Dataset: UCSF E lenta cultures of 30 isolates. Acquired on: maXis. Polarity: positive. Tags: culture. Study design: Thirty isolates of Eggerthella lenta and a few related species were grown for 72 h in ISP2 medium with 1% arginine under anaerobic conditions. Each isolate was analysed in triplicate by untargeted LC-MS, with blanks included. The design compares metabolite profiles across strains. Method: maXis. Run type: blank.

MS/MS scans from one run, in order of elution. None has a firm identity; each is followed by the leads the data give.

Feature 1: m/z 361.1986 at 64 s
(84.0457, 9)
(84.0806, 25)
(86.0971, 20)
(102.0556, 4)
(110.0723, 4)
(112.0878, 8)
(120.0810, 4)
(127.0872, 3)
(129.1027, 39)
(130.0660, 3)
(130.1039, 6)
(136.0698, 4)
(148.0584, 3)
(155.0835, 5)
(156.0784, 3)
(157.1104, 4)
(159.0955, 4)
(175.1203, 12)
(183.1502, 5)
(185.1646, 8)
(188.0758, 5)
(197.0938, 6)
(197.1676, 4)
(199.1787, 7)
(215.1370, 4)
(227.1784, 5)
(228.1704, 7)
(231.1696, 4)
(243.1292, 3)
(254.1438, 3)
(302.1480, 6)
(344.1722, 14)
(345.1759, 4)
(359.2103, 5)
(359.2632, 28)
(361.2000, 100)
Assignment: Tentative composition C17H25N6O3+. Confidence 0.51.
Peak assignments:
84.0457 = C4H6NO+
84.0806 = C5H10N+
86.0971 = C5H12N+
102.0556 = C4H8NO2+
110.0723 = C5H8N3+
112.0878 = C5H10N3+
120.0810 = C8H10N+
127.0872 = C6H11N2O+
129.1027 = C6H13N2O+
130.0660 = C9H8N+
175.1203 = C6H15N4O2+
183.1502 = C10H19N2O+
185.1646 = C10H21N2O+
197.0938 = C9H13N2O3+
302.1480 = C14H18N6O2+•
344.1722 = C17H22N5O3+
361.2000 = C17H25N6O3+ (precursor)
Ranked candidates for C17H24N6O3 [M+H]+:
N=C(N)NCCCC(N)C(=O)NC(Cc1c[nH]c2ccccc12)C(=O)O, p=0.43
none of these, p=0.57

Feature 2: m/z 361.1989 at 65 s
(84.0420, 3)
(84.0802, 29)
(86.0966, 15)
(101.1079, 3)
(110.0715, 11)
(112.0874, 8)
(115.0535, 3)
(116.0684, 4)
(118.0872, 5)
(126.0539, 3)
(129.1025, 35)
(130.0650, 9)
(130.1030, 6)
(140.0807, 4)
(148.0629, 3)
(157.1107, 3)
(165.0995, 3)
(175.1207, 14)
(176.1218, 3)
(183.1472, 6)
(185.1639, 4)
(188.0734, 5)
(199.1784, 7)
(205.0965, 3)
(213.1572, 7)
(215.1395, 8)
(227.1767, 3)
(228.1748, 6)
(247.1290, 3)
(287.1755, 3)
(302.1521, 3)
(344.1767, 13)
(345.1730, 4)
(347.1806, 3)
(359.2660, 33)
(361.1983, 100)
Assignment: Tentative composition C17H25N6O3+. Confidence 0.51.
Peak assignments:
84.0802 = C5H10N+
86.0966 = C5H12N+
101.1079 = C5H13N2+
110.0715 = C5H8N3+
112.0874 = C5H10N3+
118.0872 = C5H12NO2+
129.1025 = C6H13N2O+
130.0650 = C9H8N+
148.0629 = C6H6N5+
165.0995 = C4H13N4O3+
215.1395 = C10H19N2O3+
302.1521 = C16H20N3O3+
361.1983 = C17H25N6O3+ (precursor)
Ranked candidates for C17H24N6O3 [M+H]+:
N=C(N)NCCCC(N)C(=O)NC(Cc1c[nH]c2ccccc12)C(=O)O, p=0.43
none of these, p=0.57

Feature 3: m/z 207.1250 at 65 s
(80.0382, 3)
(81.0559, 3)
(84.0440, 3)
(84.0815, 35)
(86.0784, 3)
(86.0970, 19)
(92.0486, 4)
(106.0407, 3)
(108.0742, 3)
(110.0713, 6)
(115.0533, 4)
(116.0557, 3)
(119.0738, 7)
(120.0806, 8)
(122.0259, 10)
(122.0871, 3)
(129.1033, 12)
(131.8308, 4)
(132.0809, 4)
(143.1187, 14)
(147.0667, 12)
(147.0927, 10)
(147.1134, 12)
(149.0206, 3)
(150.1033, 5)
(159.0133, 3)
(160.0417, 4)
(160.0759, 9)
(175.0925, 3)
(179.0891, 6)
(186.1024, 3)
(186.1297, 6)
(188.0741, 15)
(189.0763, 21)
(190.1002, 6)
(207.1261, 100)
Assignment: Small ions: 143.1187 C7H15N2O+, 132.0809 C9H10N+, 129.1033 C6H13N2O+, 120.0806 C8H10N+, 110.0713 C5H8N3+, 86.0970 C5H12N+, 84.0815 C5H10N+, 84.0440 C4H6NO+.

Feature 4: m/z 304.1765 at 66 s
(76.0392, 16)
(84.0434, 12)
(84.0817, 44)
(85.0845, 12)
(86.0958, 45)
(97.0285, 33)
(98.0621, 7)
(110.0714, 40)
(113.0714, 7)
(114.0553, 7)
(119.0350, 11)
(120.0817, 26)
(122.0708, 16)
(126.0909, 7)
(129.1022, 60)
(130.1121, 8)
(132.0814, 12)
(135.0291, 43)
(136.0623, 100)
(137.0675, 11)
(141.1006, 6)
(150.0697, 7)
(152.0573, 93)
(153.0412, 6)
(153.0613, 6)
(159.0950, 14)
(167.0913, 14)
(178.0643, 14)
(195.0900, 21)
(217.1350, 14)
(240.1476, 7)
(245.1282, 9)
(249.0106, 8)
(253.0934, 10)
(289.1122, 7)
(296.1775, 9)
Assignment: Tentative composition C15H22N5O2+. A better scan would help confirm this. Confidence 0.69.
Peak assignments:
76.0392 = C2H6NO2+
84.0817 = C5H10N+
86.0958 = C5H12N+
97.0285 = C5H5O2+
110.0714 = C5H8N3+
113.0714 = C5H9N2O+
114.0553 = C5H8NO2+
119.0350 = C5H3N4+
120.0817 = C8H10N+
122.0708 = C6H8N3+
126.0909 = C7H12NO+
129.1022 = C6H13N2O+
132.0814 = C9H10N+
136.0623 = C5H6N5+
152.0573 = C5H6N5O+
153.0412 = C5H5N4O2+
217.1350 = C13H17N2O+
240.1476 = C10H18N5O2+
Ranked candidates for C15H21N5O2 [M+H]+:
N=C(N)NCCCC1NC(=O)C(Cc2ccccc2)NC1=O, p=0.47
none of these, p=0.53

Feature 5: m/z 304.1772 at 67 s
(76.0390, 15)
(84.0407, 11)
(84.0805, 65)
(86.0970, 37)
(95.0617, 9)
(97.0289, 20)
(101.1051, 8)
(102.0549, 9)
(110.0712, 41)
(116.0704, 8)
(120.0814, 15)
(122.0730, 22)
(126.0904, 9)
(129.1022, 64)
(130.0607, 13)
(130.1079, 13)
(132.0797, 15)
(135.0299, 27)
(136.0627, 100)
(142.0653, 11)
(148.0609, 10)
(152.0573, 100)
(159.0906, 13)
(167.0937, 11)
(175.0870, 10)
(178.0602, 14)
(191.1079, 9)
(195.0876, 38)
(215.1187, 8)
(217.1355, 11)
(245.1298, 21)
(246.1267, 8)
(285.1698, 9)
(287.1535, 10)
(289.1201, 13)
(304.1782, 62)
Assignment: Tentatively N=C(N)NCCCC1NC(=O)C(Cc2ccccc2)NC1=O or a related isomer (C15H21N5O2, [M+H]+). Class: Carboxylic acids and derivatives. A better scan would help confirm this. Confidence 0.64.
Peak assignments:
76.0390 = C2H6NO2+
84.0805 = C5H10N+
86.0970 = C5H12N+
95.0617 = C5H7N2+
97.0289 = C5H5O2+
102.0549 = C4H8NO2+
110.0712 = C5H8N3+
116.0704 = C5H10NO2+
120.0814 = C8H10N+
122.0730 = C8H10O+•
129.1022 = C6H13N2O+
130.0607 = C4H8N3O2+
135.0299 = C5H3N4O+
136.0627 = C5H6N5+
142.0653 = C10H8N+
152.0573 = C5H6N5O+
167.0937 = C7H11N4O+
175.0870 = C10H11N2O+
191.1079 = C12H15O2+
195.0876 = C8H11N4O2+
215.1187 = C13H15N2O+
217.1355 = C13H17N2O+
245.1298 = C14H17N2O2+
304.1782 = C15H22N5O2+ (precursor)
Ranked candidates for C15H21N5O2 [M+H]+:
N=C(N)NCCCC1NC(=O)C(Cc2ccccc2)NC1=O, p=0.64
none of these, p=0.36

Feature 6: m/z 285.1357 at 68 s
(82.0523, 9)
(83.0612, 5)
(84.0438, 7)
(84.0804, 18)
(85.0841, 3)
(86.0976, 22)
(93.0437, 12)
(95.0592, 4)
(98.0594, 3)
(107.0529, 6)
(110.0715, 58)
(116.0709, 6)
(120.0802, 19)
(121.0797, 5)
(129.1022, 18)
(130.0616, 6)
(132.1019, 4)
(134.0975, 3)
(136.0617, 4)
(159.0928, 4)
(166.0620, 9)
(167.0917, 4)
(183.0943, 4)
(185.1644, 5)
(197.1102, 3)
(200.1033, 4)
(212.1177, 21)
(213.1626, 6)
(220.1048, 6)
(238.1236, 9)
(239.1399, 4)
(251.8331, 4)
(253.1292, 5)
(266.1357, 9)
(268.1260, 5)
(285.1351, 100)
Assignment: Tentative composition C15H17N4O2+. Confidence 0.58.
Peak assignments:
83.0612 = C4H7N2+
84.0804 = C5H10N+
86.0976 = C5H12N+
110.0715 = C5H8N3+
116.0709 = C5H10NO2+
120.0802 = C8H10N+
130.0616 = C4H8N3O2+
134.0975 = C9H12N+
159.0928 = C10H11N2+
166.0620 = C7H8N3O2+
212.1177 = C13H14N3+
238.1236 = C14H14N4+•
285.1351 = C15H17N4O2+ (precursor)
Ranked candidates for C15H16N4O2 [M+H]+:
CYCLO(-HIS-PHE), O=C1NC(Cc2cnc[nH]2)C(=O)NC1Cc1ccccc1, p=0.38
none of these, p=0.62

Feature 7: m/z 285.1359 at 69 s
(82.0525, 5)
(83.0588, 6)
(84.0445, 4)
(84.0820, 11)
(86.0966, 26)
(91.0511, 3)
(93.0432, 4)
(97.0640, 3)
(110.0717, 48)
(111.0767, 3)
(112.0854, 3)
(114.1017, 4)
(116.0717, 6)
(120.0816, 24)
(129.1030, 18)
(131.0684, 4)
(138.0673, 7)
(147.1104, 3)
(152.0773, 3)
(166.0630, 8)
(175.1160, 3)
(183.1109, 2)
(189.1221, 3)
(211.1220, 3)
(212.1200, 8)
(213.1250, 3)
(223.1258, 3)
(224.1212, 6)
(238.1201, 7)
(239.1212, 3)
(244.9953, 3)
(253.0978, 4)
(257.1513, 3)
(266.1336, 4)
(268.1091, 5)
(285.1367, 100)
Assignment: Tentatively CYCLO(-HIS-PHE), O=C1NC(Cc2cnc[nH]2)C(=O)NC1Cc1ccccc1 or a related isomer (C15H16N4O2, [M+H]+). Class: Carboxylic acids and derivatives. A better scan would help confirm this. Confidence 0.56.
Peak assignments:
84.0445 = C4H6NO+
84.0820 = C5H10N+
86.0966 = C5H12N+
91.0511 = C2H7N2O2+
110.0717 = C5H8N3+
116.0717 = C5H10NO2+
120.0816 = C8H10N+
138.0673 = C6H8N3O+
212.1200 = C13H14N3+
268.1091 = C15H14N3O2+
285.1367 = C15H17N4O2+ (precursor)
Ranked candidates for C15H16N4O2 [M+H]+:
CYCLO(-HIS-PHE), O=C1NC(Cc2cnc[nH]2)C(=O)NC1Cc1ccccc1, p=0.56
none of these, p=0.44

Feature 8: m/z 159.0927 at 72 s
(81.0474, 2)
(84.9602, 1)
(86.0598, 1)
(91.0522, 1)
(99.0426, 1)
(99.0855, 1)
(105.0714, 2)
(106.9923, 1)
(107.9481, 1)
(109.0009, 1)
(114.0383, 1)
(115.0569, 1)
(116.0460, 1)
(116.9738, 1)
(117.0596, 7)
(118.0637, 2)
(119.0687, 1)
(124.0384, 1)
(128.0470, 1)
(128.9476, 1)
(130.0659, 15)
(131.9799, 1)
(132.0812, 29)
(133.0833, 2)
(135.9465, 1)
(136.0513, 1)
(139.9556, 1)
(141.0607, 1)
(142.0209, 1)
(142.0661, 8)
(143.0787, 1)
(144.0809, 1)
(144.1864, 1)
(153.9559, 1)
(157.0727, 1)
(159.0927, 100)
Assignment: The ion is C10H11N2+. A better scan would help confirm this. Confidence 0.97.
Peak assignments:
130.0659 = C9H8N+
132.0812 = C9H10N+
142.0661 = C10H8N+
159.0927 = C10H11N2+ (precursor)
Ranked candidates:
1,2,3,4-tetrahydropyrrolo[2,3-b]indole, c1ccc2c3c([nH]c2c1)NCC3 as [M+H]+, p=0.17
2-amino-1-(1H-indol-3-yl)ethanol, NCC(O)c1c[nH]c2ccccc12 as [M+H-H2O]+, p=0.03
none of these, p=0.80

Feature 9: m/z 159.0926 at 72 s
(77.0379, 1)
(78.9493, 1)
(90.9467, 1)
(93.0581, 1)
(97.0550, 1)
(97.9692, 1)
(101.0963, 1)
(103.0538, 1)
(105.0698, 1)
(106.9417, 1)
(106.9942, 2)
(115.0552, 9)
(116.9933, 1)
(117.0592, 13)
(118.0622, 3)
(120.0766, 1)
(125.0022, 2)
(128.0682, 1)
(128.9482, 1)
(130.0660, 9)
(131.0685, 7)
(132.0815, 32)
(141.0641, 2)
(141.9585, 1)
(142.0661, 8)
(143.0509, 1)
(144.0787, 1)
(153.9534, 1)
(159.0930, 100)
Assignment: The ion is C10H11N2+. A better scan would help confirm this. Confidence 0.97.
Peak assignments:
103.0538 = C8H7+
115.0552 = C9H7+
130.0660 = C9H8N+
132.0815 = C9H10N+
142.0661 = C10H8N+
159.0930 = C10H11N2+ (precursor)
Ranked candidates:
1,2,3,4-tetrahydropyrrolo[2,3-b]indole, c1ccc2c3c([nH]c2c1)NCC3 as [M+H]+, p=0.17
2-amino-1-(1H-indol-3-yl)ethanol, NCC(O)c1c[nH]c2ccccc12 as [M+H-H2O]+, p=0.03
none of these, p=0.80

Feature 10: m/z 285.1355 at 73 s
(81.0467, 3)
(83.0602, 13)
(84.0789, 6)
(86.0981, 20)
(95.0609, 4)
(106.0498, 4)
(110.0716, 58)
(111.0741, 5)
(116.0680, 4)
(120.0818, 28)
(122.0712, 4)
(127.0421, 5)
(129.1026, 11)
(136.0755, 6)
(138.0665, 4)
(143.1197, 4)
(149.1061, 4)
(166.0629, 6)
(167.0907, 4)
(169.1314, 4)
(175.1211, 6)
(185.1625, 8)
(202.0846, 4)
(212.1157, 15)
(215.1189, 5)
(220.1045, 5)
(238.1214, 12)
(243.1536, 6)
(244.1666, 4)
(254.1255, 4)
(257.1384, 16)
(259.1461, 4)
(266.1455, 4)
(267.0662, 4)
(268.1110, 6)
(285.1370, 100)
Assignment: C15H17N4O2+; most likely C15H16N4O2 as [M+H]+. No structure assigned. Class: Carboxylic acids and derivatives. Confidence 0.75.
Peak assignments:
83.0602 = C4H7N2+
95.0609 = C5H7N2+
110.0716 = C5H8N3+
120.0818 = C8H10N+
122.0712 = C6H8N3+
136.0755 = C8H10NO+
138.0665 = C6H8N3O+
215.1189 = C13H15N2O+
238.1214 = C14H14N4+•
285.1370 = C15H17N4O2+ (precursor)
Ranked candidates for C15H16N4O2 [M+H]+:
CYCLO(-HIS-PHE), O=C1NC(Cc2cnc[nH]2)C(=O)NC1Cc1ccccc1, p=0.38
none of these, p=0.62

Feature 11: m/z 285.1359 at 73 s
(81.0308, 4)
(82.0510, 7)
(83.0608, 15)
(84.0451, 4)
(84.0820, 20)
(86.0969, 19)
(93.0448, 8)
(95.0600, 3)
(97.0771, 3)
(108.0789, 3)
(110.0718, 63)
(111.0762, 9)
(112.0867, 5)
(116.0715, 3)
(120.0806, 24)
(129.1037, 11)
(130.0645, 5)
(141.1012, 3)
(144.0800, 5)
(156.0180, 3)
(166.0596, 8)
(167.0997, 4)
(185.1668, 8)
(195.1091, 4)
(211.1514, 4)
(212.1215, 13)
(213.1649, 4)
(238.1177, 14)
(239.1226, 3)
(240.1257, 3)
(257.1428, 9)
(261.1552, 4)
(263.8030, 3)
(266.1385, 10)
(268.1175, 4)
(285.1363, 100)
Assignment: Tentative composition C15H17N4O2+. Class: Carboxylic acids and derivatives. Confidence 0.58.
Peak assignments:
83.0608 = C4H7N2+
84.0451 = C4H6NO+
84.0820 = C5H10N+
86.0969 = C5H12N+
93.0448 = C5H5N2+
95.0600 = C5H7N2+
97.0771 = C5H9N2+
110.0718 = C5H8N3+
112.0867 = C5H10N3+
116.0715 = C5H10NO2+
120.0806 = C8H10N+
285.1363 = C15H17N4O2+ (precursor)
Ranked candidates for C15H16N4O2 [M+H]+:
CYCLO(-HIS-PHE), O=C1NC(Cc2cnc[nH]2)C(=O)NC1Cc1ccccc1, p=0.38
none of these, p=0.62

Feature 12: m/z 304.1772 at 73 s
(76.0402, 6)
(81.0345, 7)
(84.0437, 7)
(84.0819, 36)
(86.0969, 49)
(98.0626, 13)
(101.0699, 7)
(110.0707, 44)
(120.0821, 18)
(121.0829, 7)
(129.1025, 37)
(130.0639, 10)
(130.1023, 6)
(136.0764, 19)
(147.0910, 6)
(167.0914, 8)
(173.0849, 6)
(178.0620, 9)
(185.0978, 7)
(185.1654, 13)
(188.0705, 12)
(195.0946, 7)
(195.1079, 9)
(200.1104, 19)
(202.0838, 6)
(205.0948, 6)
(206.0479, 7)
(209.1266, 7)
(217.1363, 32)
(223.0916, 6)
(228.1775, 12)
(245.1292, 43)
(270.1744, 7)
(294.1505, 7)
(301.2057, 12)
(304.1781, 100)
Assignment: Tentatively N=C(N)NCCCC1NC(=O)C(Cc2ccccc2)NC1=O or a related isomer (C15H21N5O2, [M+H]+). Class: Carboxylic acids and derivatives. A better scan would help confirm this. Confidence 0.67.
Peak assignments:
76.0402 = C2H6NO2+
81.0345 = C5H5O+
84.0819 = C5H10N+
86.0969 = C5H12N+
110.0707 = C5H8N3+
120.0821 = C8H10N+
129.1025 = C6H13N2O+
136.0764 = C8H10NO+
173.0849 = C11H11NO+•
178.0620 = C8H8N3O2+
188.0705 = C11H10NO2+
209.1266 = C9H15N5O+•
245.1292 = C14H17N2O2+
304.1781 = C15H22N5O2+ (precursor)
Ranked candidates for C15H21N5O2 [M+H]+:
N=C(N)NCCCC1NC(=O)C(Cc2ccccc2)NC1=O, p=0.67
none of these, p=0.33

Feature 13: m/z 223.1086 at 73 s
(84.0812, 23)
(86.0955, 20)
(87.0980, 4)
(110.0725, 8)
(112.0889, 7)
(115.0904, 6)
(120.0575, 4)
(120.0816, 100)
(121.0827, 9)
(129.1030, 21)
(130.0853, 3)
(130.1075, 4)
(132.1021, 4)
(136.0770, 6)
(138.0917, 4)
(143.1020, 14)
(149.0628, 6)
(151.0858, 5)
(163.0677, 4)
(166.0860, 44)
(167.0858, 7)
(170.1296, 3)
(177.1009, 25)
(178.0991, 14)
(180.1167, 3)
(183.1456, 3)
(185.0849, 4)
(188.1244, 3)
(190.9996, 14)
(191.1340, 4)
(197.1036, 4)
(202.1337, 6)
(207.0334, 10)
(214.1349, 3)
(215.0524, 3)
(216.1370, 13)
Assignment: Tentatively Glycyl-phenylalanine, NCC(=O)NC(Cc1ccccc1)C(=O)O or a related isomer (C11H14N2O3, [M+H]+). Class: Carboxylic acids and derivatives. Confidence 0.57.
Peak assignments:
84.0812 = C5H10N+
120.0816 = C8H10N+
136.0770 = C8H10NO+
138.0917 = C8H12NO+
166.0860 = C9H12NO2+
Ranked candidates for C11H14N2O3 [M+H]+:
Glycyl-phenylalanine, NCC(=O)NC(Cc1ccccc1)C(=O)O, p=0.57
none of these, p=0.43

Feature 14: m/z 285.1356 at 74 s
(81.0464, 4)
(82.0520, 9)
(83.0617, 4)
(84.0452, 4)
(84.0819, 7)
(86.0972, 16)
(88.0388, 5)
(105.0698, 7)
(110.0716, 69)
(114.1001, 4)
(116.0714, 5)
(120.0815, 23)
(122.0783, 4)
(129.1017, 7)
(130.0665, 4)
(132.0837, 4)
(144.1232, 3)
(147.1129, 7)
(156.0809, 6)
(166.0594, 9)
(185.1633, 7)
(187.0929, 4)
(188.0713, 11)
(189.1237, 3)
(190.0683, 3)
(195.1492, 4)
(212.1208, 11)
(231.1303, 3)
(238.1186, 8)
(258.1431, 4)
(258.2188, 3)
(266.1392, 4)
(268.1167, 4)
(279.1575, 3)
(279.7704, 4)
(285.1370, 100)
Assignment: Tentatively CYCLO(-HIS-PHE), O=C1NC(Cc2cnc[nH]2)C(=O)NC1Cc1ccccc1 or a related isomer (C15H16N4O2, [M+H]+). Class: Carboxylic acids and derivatives. A better scan would help confirm this. Confidence 0.56.
Peak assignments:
83.0617 = C4H7N2+
84.0452 = C4H6NO+
84.0819 = C5H10N+
86.0972 = C5H12N+
88.0388 = C3H6NO2+
105.0698 = C8H9+
110.0716 = C5H8N3+
116.0714 = C5H10NO2+
120.0815 = C8H10N+
130.0665 = C9H8N+
156.0809 = C11H10N+
188.0713 = C11H10NO2+
285.1370 = C15H17N4O2+ (precursor)
Ranked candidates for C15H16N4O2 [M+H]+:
CYCLO(-HIS-PHE), O=C1NC(Cc2cnc[nH]2)C(=O)NC1Cc1ccccc1, p=0.56
none of these, p=0.44

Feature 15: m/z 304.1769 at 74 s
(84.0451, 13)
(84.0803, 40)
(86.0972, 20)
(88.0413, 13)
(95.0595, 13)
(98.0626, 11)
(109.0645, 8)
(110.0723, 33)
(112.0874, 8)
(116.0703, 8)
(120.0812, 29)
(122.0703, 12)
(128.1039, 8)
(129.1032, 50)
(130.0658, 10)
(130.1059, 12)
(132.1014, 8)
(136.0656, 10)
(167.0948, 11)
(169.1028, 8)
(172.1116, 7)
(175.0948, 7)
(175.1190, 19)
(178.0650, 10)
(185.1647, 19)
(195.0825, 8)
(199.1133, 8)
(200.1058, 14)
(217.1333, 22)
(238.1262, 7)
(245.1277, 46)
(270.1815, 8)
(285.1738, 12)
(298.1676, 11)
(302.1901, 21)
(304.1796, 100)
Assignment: Tentatively N=C(N)NCCCC1NC(=O)C(Cc2ccccc2)NC1=O or a related isomer (C15H21N5O2, [M+H]+). Class: Carboxylic acids and derivatives. A better scan would help confirm this. Confidence 0.64.
Peak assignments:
84.0451 = C4H6NO+
84.0803 = C5H10N+
86.0972 = C5H12N+
109.0645 = C7H9O+
110.0723 = C5H8N3+
112.0874 = C5H10N3+
116.0703 = C5H10NO2+
120.0812 = C8H10N+
129.1032 = C6H13N2O+
130.0658 = C9H8N+
167.0948 = C9H13NO2+•
175.1190 = C6H15N4O2+
178.0650 = C13H8N+
200.1058 = C11H12N4+•
245.1277 = C12H15N5O+•
304.1796 = C15H22N5O2+ (precursor)
Ranked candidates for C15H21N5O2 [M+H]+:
N=C(N)NCCCC1NC(=O)C(Cc2ccccc2)NC1=O, p=0.64
none of these, p=0.36

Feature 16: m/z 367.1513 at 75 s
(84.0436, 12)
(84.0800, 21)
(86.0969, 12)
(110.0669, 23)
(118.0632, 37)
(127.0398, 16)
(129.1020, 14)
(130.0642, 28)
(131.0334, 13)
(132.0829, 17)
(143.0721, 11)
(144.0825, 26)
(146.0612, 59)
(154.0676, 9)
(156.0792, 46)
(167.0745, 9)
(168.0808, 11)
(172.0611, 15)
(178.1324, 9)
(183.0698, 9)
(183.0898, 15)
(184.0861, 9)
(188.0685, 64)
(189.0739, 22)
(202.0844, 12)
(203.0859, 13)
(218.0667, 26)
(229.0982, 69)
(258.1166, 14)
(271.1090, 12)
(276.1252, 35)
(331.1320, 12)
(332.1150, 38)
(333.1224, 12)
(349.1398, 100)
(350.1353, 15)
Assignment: [M+H]+ of C17H22N2O7; best candidate, uncertain: 1-beta-D-Glucopyranosyl-L-tryptophan, NC(Cc1cn(C2OC(CO)C(O)C(O)C2O)c2ccccc12)C(=O)O. Class: Nucleoside and nucleotide analogues. Confidence 0.67.
Peak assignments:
86.0969 = C5H12N+
127.0398 = C6H7O3+
129.1020 = C6H13N2O+
131.0334 = C5H7O4+
146.0612 = C9H8NO+
168.0808 = C12H10N+
172.0611 = C7H10NO4+
183.0898 = C9H13NO3+•
203.0859 = C16H11+
218.0667 = C8H12NO6+
229.0982 = C13H13N2O2+
271.1090 = C15H15N2O3+
276.1252 = C15H18NO4+
331.1320 = C17H19N2O5+
332.1150 = C17H18NO6+
333.1224 = C17H19NO6+•
349.1398 = C17H21N2O6+
Ranked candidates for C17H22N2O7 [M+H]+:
1-beta-D-Glucopyranosyl-L-tryptophan, NC(Cc1cn(C2OC(CO)C(O)C(O)C2O)c2ccccc12)C(=O)O, p=0.67
Tryptophan 2-C-mannoside, NC(Cc1c(C2OC(CO)C(O)C(O)C2O)[nH]c2ccccc12)C(=O)O, p=0.09
none of these, p=0.24
